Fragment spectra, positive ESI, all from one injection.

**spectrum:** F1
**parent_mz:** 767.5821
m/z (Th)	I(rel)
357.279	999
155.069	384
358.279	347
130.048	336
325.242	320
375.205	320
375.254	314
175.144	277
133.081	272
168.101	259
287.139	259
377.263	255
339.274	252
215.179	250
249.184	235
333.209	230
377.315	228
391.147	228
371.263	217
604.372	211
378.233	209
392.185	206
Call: Tentative composition C48H79O7+. RT = 7.8 min

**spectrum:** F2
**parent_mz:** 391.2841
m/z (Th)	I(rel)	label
309.256	999	C23H33+ (loss of CH6O4)
145.100	648	C11H13+
355.261	544	C24H35O2+ (loss of 2 H2O)
199.146	250	C15H19+ (loss of C9H20O4)
149.131	211	C11H17+
201.162	199	C15H21+ (loss of C9H18O4)
215.177	197	C16H23+ (loss of C8H16O4)
337.250	193	C24H33O+ (loss of 3 H2O)
310.259	168
213.162	162	C16H21+ (loss of C8H18O4)
147.115	150	C11H15+
159.116	137	C12H15+
227.178	136	C17H23+ (loss of C7H16O4)
161.131	107	C12H17+
356.264	106
133.100	105	C10H13+
185.131	94	C14H17+
319.239	92	C24H31+ (loss of H8O4)
187.146	91	C14H19+
107.085	90	C8H11+
121.100	86	C9H13+
173.131	80	C13H17+
Call: Tentatively 12-Ketolithocholic acid, CC(CCC(=O)O)C1CCC2C3CCC4CC(O)CCC4(C)C3CC(=O)C12C (C24H38O4, [M+H]+). Confidence 0.56. RT = 7.9 min.
Chance of each structure for C24H38O4 [M+H]+: 12-Ketolithocholic acid, CC(CCC(=O)O)C1CCC2C3CCC4CC(O)CCC4(C)C3CC(=O)C12C, p=0.56; CC(CC(O)C(=O)O)C1CCC2C3CCC4CCCCC4(C)C3CC(=O)C12C, p=0.05; 7beta-Hydroxy-12-oxo-5beta-cholan-24-oic Acid, CC(CCC(=O)O)C1CCC2C3C(O)CC4CCCCC4(C)C3CC(=O)C12C, p=0.04; other, p=0.35

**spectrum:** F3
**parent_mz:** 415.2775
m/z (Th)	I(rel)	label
415.278	999	C24H40NaO4+ (precursor)
273.218	778
161.130	632
357.274	411
255.207	399
159.115	254
119.085	168
147.114	156
135.116	154	C10H15+
274.221	128
275.197	115
261.182	108
195.132	108
121.099	105
162.134	105
149.131	101
107.084	93
163.111	91
145.101	90	C11H13+
175.147	90
247.166	85
358.273	83
Call: Likely Deoxycholic acid, CC(CCC(=O)O)C1CCC2C3CCC4CC(O)CCC4(C)C3CC(O)C12C or a close isomer (C24H40O4, [M+Na]+). This scan alone may not settle the call. Confidence 0.76. RT = 8.4 min.
Chance of each structure for C24H40O4 [M+Na]+: Deoxycholic acid, CC(CCC(=O)O)C1CCC2C3CCC4CC(O)CCC4(C)C3CC(O)C12C, p=0.25; CC(CCC(=O)O)C1CCC2C3CCC4CC(O)CCC4(C)C3C(O)CC12C, p=0.09; ChenoDeoxyCholic acid, CC(CCC(=O)O)C1CCC2C3C(O)CC4CC(O)CCC4(C)C3CCC12C, p=0.08; Avideoxycholic acid, CC(CCC(=O)O)C1C(O)CC2C3CCC4CC(O)CCC4(C)C3CCC21C, p=0.05; CC(CCC(=O)O)C1CCC2C1C(C)CC1C2C(O)CC2CC(O)CCC21C, p=0.05; other, p=0.48

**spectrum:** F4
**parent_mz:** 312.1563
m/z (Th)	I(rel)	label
169.063	999	C12H9O+ (loss of C7H13NO2)
141.068	850	C11H9+ (loss of C8H13NO3)
227.067	497	C14H11O3+ (loss of C5H11N)
199.072	302	C13H11O2+ (loss of C6H11NO)
197.056	250
131.047	198
170.065	124
142.072	102
228.070	91
103.054	84	C8H7+
138.090	70	C8H12NO+ (loss of C11H10O2)
161.057	69
115.053	58	C9H7+ (loss of C10H15NO3)
112.075	44	C6H10NO+
200.078	44
185.056	38
312.157	38	C19H22NO3+ (precursor)
198.061	37
159.042	36
164.104	33
171.074	30
197.089	21
Call: Tentative composition C19H22NO3+. This scan alone may not settle the call. Confidence 0.63. RT = 8.5 min

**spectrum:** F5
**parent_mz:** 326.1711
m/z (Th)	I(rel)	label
131.047	999	C9H7O+ (loss of C11H17NO2)
165.112	550
161.058	449	C10H9O2+ (loss of C10H15NO)
150.089	394	C9H12NO+ (loss of C11H12O2)
103.054	338	C8H7+
98.059	270	C5H8NO+
326.172	195	C20H24NO3+ (precursor)
132.050	99
99.063	75
164.104	64
166.116	64
159.044	62	C10H7O2+ (loss of C10H17NO)
227.108	58	C15H15O2+ (loss of C5H9NO)
124.072	57
135.043	55	C8H7O2+ (loss of C12H17NO)
159.115	49	C12H15+ (loss of C8H9NO3)
137.082	47
169.098	47
172.053	46
291.176	43
136.074	41	C8H10NO+ (loss of C12H14O2)
147.174	38
Call: Tentatively O=C(C=CC=CCCC=Cc1ccc2c(c1)OCO2)N1CCCC1 (C20H23NO3, [M+H]+). Class: Benzodioxoles. Confidence 0.68. RT = 8.6 min.
Chance of each structure for C20H23NO3 [M+H]+: O=C(C=CC=CCCC=Cc1ccc2c(c1)OCO2)N1CCCC1, p=0.68; other, p=0.32

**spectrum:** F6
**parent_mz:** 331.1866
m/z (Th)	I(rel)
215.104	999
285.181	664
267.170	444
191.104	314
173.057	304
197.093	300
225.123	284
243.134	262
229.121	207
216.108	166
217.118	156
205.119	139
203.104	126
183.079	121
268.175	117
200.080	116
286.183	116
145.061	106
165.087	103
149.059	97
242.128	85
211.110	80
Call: Tentative composition C20H27O4+. This scan alone may not settle the call. RT = 8.7 min

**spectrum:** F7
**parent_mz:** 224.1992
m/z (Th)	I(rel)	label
224.198	999	C14H26NO+ (precursor)
168.136	632
98.060	239	C5H8NO+ (loss of C9H18)
151.110	149	C10H15O+ (loss of C4H11N)
95.049	144	C6H7O+ (loss of C8H19N)
109.101	140	C8H13+ (loss of C6H13NO)
105.069	106	C8H9+ (loss of C6H17NO)
126.090	95	C7H12NO+ (loss of C7H14)
123.115	95	C9H15+ (loss of C5H11NO)
133.099	91
154.120	89	C9H16NO+ (loss of C5H10)
150.125	86	C10H16N+ (loss of C4H10O)
107.085	81	C8H11+ (loss of C6H15NO)
98.974	75
169.139	74
100.113	74	C6H14N+ (loss of C8H12O)
152.108	67	C9H14NO+ (loss of C5H12)
140.107	61	C8H14NO+ (loss of C6H12)
109.063	53	C7H9O+ (loss of C7H17N)
112.073	49
96.043	49	C5H6NO+ (loss of C9H20)
167.126	48
Call: Likely the lipid FA 10:2 amide of isobutylamine (C14H25NO, [M+H]+). Confidence 0.73. RT = 8.9 min

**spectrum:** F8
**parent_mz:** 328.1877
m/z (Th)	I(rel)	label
131.048	999	C9H7O+ (loss of C11H19NO2)
103.054	426	C8H7+
161.058	398	C10H9O2+ (loss of C10H17NO)
167.130	220
208.200	175
135.044	170	C8H7O2+ (loss of C12H19NO)
132.049	125
162.062	120
104.053	116
209.207	107
157.062	102
110.971	73
215.106	69	C14H15O2+ (loss of C6H11NO)
121.100	67	C9H13+
152.106	63	C9H14NO+ (loss of C11H12O2)
226.214	61
255.096	61
213.084	61
135.121	60
136.119	58
147.114	57
107.084	56	C8H11+
Call: Tentative composition C20H26NO3+. This scan alone may not settle the call. Confidence 0.85. RT = 9.0 min

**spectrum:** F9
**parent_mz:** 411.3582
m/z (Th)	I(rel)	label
149.094	999	C10H13O+
189.125	450
155.069	142	C8H11O3+
190.127	125
175.111	118	C12H15O+
109.100	106	C8H13+
150.098	102
188.125	95
147.113	88	C6H15N2O2+
181.113	86
197.098	80
411.354	80	C24H47N2O3+ (precursor)
165.094	79
105.072	78
159.117	76	C12H15+
203.138	70	C9H19N2O3+
136.090	68
130.087	67	C6H12NO2+
174.098	63
145.060	58	C5H9N2O3+
174.162	56
217.155	56	C10H21N2O3+ (loss of C14H26)
Call: Likely the lipid FA 18:1 amide of lysine (C24H46N2O3, [M+H]+). Confidence 0.76. RT = 9.1 min

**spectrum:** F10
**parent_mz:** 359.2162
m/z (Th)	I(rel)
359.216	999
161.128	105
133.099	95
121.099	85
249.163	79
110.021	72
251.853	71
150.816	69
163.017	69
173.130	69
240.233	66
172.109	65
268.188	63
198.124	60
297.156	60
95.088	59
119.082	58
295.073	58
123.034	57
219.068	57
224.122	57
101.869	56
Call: Tentative composition C20H32NaO4+. This scan alone may not settle the call. RT = 9.1 min

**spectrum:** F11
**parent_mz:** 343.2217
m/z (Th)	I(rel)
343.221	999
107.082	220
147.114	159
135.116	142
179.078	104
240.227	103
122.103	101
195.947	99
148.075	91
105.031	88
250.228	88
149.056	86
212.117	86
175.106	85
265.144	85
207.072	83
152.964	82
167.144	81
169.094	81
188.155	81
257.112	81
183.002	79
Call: Tentative composition C20H32NaO3+. This ion alone may not settle the call. RT = 9.2 min

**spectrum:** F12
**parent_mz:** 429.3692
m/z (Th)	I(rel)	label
149.094	999	C10H13O+
145.059	540
189.126	386	C13H17O+
175.111	274	C12H15O+
173.132	217	C13H17+
427.274	186
201.157	184
326.269	171
137.061	166	C8H9O2+
161.132	156	C12H17+
163.142	147
241.156	143
174.099	142
185.131	141	C14H17+
203.136	130
135.079	128	C9H11O+
315.225	128
395.289	127
151.144	125
147.115	122	C11H15+
151.077	121	C9H11O2+
165.128	121	C11H17O+
Call: Tentative composition C29H49O2+. This scan alone may not settle the call. Confidence 0.84. RT = 9.3 min

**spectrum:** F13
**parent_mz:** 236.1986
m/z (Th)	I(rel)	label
236.198	999	C15H26NO+ (precursor)
138.089	300	C8H12NO+ (loss of C7H14)
112.074	238	C6H10NO+ (loss of C9H16)
151.109	213
208.203	137	C14H26N+ (loss of CO)
133.098	85
124.110	82	C8H14N+ (loss of C7H12O)
152.107	80	C9H14NO+ (loss of C6H12)
138.128	73	C9H16N+ (loss of C6H10O)
95.049	71	C6H7O+ (loss of C9H19N)
166.120	71
164.105	63	C10H14NO+ (loss of C5H12)
105.069	48	C8H9+ (loss of C7H17NO)
150.090	47	C9H12NO+ (loss of C6H14)
209.206	46
168.170	42
178.118	42
134.096	41	C9H12N+ (loss of C6H14O)
109.098	41
139.091	37
122.096	35	C8H12N+ (loss of C7H14O)
113.081	33
Call: A weak lead: FA 10:2 amide of piperidine, C15H25NO, [M+H]+. This scan alone may not settle the call. Confidence 0.53. RT = 9.3 min

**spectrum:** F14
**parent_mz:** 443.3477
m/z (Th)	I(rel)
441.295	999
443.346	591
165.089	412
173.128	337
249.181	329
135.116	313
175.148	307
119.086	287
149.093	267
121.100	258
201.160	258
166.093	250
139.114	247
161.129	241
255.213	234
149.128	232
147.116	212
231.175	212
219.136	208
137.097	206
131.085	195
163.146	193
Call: Tentative composition C29H47O3+. RT = 9.6 min

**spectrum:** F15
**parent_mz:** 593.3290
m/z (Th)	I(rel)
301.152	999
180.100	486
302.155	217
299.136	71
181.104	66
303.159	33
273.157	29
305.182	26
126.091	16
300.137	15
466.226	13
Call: The ion is C33H45N4O6+. Class: Tetrapyrroles and derivatives. This scan alone may not settle the call. Confidence 0.92. RT = 9.6 min

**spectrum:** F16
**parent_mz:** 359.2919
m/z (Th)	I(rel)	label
135.115	999	C10H15+
149.131	732	C11H17+
121.100	555	C9H13+
109.100	511	C8H13+
107.085	484	C8H11+
163.146	462	C12H19+ (loss of C12H20O2)
359.292	394	C24H39O2+ (precursor)
195.135	322
133.100	322	C10H13+
147.115	235	C11H15+
161.131	230	C12H17+ (loss of C12H22O2)
249.182	220	C16H25O2+ (loss of C8H14)
95.085	213	C7H11+
177.125	211	C12H17O+ (loss of C12H22O)
181.121	188	C11H17O2+ (loss of C13H22)
151.110	182	C10H15O+
217.194	181	C16H25+ (loss of C8H14O2)
263.198	180	C17H27O2+ (loss of C7H12)
323.269	165	C24H35+ (loss of 2 H2O)
119.085	163	C9H11+
175.145	159
159.114	158
Call: Likely Lithocholic acid, CC(CCC(=O)O)C1CCC2C3CCC4CC(O)CCC4(C)C3CCC12C or a close isomer (C24H40O3, [M+H-H2O]+). Class: Steroids and steroid derivatives. This scan alone may not settle the call. Confidence 0.77. RT = 9.8 min.
Chance of each structure: Lithocholic acid, CC(CCC(=O)O)C1CCC2C3CCC4CC(O)CCC4(C)C3CCC12C as [M+H-H2O]+, p=0.43; CC(CCC(=O)O)C1CCC2C3C=CC4CCCCC4(C)C3CCC12C as [M+H]+, p=0.05; CC(CCC(=O)O)C1CCC2C3CCC4CCCC(O)C4(C)C3CCC12C as [M+H-H2O]+, p=0.05; CC(CCC(=O)O)C1CCC2C3CC(O)C4CCCCC4(C)C3CCC12C as [M+H-H2O]+, p=0.03; other, p=0.44

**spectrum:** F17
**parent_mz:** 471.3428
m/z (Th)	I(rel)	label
471.344	999	C30H47O4+ (precursor)
317.206	228
235.166	179	C15H23O2+
107.084	125	C8H11+
135.115	118	C10H15+
189.161	94
175.145	92
407.332	75	C29H43O+ (loss of CH2O2 + H2O)
217.157	65	C15H21O+
121.100	64	C9H13+
177.160	60
173.131	60	C13H17+
263.165	59	C16H23O3+
149.097	59	C10H13O+
191.179	58	C14H23+
215.140	48
109.099	46	C8H13+
453.333	45	C30H45O3+ (loss of H2O)
236.171	45
161.130	45
207.166	44
245.150	44	C16H21O2+
Call: The ion is C30H47O4+. This scan alone may not settle the call. Confidence 0.93. RT = 9.9 min

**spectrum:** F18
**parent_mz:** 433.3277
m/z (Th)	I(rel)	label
271.203	999	C19H27O+ (loss of C8H18O3)
253.192	601
289.212	215	C19H29O2+ (loss of C8H16O2)
147.115	161	C11H15+
161.127	156
273.219	147	C19H29O+ (loss of C8H16O3)
255.208	138	C19H27+ (loss of C8H18O4)
145.102	134	C11H13+
272.206	112
254.196	112
173.130	96
157.098	86
177.090	76	C11H13O2+
275.154	64
197.128	63
159.114	62
433.332	61	C27H45O4+ (precursor)
171.118	53	C13H15+
290.223	52
174.131	51
271.102	50
299.228	46
Call: [M+H]+ of C27H44O4; a weak lead is Gitogenin, CC1CCC2(OC1)OC1CC3C4CCC5CC(O)C(O)CC5(C)C4CCC3(C)C1C2C or something close to it. Confidence 0.51. RT = 9.9 min.
Chance of each structure for C27H44O4 [M+H]+: Gitogenin, CC1CCC2(OC1)OC1CC3C4CCC5CC(O)C(O)CC5(C)C4CCC3(C)C1C2C, p=0.39; Rockogenin, CC1CCC2(OC1)OC1CC3C4CCC5CC(O)CCC5(C)C4CC(O)C3(C)C1C2C, p=0.07; Chlorogenin, CC1CCC2(OC1)OC1CC3C4CC(O)C5CC(O)CCC5(C)C4CCC3(C)C1C2C, p=0.05; 5beta-spirostan-1beta,3alpha-diol, CC1CCC2(OC1)OC1CC3C4CCC5CC(O)CC(O)C5(C)C4CCC3(C)C1C2C, p=0.04; other, p=0.45

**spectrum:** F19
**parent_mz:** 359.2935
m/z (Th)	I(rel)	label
135.116	999	C10H15+
149.132	824	C11H17+
121.101	598	C9H13+
107.085	592	C8H11+
163.147	530	C12H19+ (loss of C12H20O2)
109.101	459	C8H13+
359.293	443	C24H39O2+ (precursor)
133.101	319	C10H13+
95.085	302	C7H11+
195.136	291	C12H19O2+ (loss of C12H20)
147.115	256	C11H15+
163.110	230	C11H15O+ (loss of C13H24O)
161.130	222	C12H17+ (loss of C12H22O2)
249.183	221	C16H25O2+ (loss of C8H14)
177.162	213	C13H21+ (loss of C11H18O2)
151.111	203	C10H15O+
175.147	191	C13H19+ (loss of C11H20O2)
263.198	190	C17H27O2+ (loss of C7H12)
177.125	187	C12H17O+ (loss of C12H22O)
209.152	177	C13H21O2+ (loss of C11H18)
119.084	174	C9H11+
189.162	173	C14H21+ (loss of C10H18O2)
Call: Tentatively Lithocholic acid, CC(CCC(=O)O)C1CCC2C3CCC4CC(O)CCC4(C)C3CCC12C (C24H40O3, [M+H-H2O]+). Class: Steroids and steroid derivatives. Confidence 0.59. RT = 10.0 min.
Chance of each structure for C24H40O3 [M+H-H2O]+: Lithocholic acid, CC(CCC(=O)O)C1CCC2C3CCC4CC(O)CCC4(C)C3CCC12C, p=0.59; CC(CCC(=O)O)C1CCC2C3CCC4CCCC(O)C4(C)C3CCC12C, p=0.04; 7alpha-Hydroxy-5beta-cholan-24-oic Acid, CC(CCC(=O)O)C1CCC2C3C(O)CC4CCCCC4(C)C3CCC12C, p=0.03; other, p=0.34

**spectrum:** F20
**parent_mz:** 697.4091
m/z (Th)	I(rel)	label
697.410	999	C35H62NaO12+ (precursor)
327.230	87
391.242	62	C21H36NaO5+
328.229	50
639.410	37
361.270	33
695.439	30
392.235	26
576.350	25
331.233	24
421.276	22	C21H41O8+
139.110	21
335.184	20
210.115	20
433.234	19
247.206	19	C17H27O+
347.175	19
145.098	18
103.039	18	C4H7O3+
159.117	18	C12H15+
173.086	18
381.707	18
Call: [M+Na]+ of C35H62O12; a weak lead is CCCCCCCCCc1ccc(OCCOCCOCCOCCOCCOCCOCCOCCOCCOCC(=O)O)cc1 or something close to it. This ion alone may not settle the call. Confidence 0.50. RT = 10.2 min

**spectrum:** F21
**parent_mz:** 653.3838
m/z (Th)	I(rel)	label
653.383	999	C33H58NaO11+ (precursor)
351.246	231	C19H36NaO4+
327.227	184	C20H32NaO2+
323.256	76
595.378	67
149.129	53
345.238	52
353.159	50
352.248	46
151.148	36	C11H19+
333.243	34
329.234	33
375.239	33	C19H35O7+
213.095	33	C7H17O7+
353.252	32
614.409	32
343.225	32
180.102	32
321.213	30
325.219	30
650.462	30
213.068	29
Call: Likely formula C33H58O11 ([M+Na]+, ion C33H58NaO11+). This ion alone may not settle the call. Confidence 0.78. RT = 10.2 min

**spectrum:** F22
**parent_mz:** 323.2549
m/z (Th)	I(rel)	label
149.131	999
247.238	911
135.116	770	C10H15+ (loss of C8H21NaO3)
121.101	740	C9H13+
163.147	610
107.085	595	C8H11+
139.109	568	C7H16NaO+ (loss of C11H20O2)
109.101	491	C8H13+
125.097	401	C8H13O+ (loss of C10H23NaO2)
177.162	395
323.252	395	C18H36NaO3+ (precursor)
191.178	373
93.069	369
95.086	361	C7H11+
265.248	357	C16H34NaO+ (loss of C2H2O2)
181.156	348	C10H22NaO+ (loss of C8H14O2)
167.141	313
153.126	302
136.119	279
97.064	265	C6H9O+
111.080	255	C7H11O+
178.161	232
Call: Tentative composition C18H36NaO3+. Confidence 0.75. RT = 10.4 min.
Chance of each structure for C18H36O3 [M+Na]+: 18-hydroxyoctadecanoic acid, O=C(O)CCCCCCCCCCCCCCCCCO, p=0.24; 10(S)-Hydroxyoctadecanoic acid, CCCCCCCCC(O)CCCCCCCCC(=O)O, p=0.11; 9-hydroxy-octadecanoate, CCCCCCCCCC(O)CCCCCCCC(=O)O, p=0.04; 11-Hydroxystearic acid, CCCCCCCC(O)CCCCCCCCCC(=O)O, p=0.04; other, p=0.57

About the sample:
Sample origin: Homo sapiens
Mass spectrometer: maXis
Study design: MS/MS data were collected from human stool samples in a time course study.
Sample: method: maXis instrument, MS/MS; material: stool
Study: Human Stool Study from Human Stool
MassIVE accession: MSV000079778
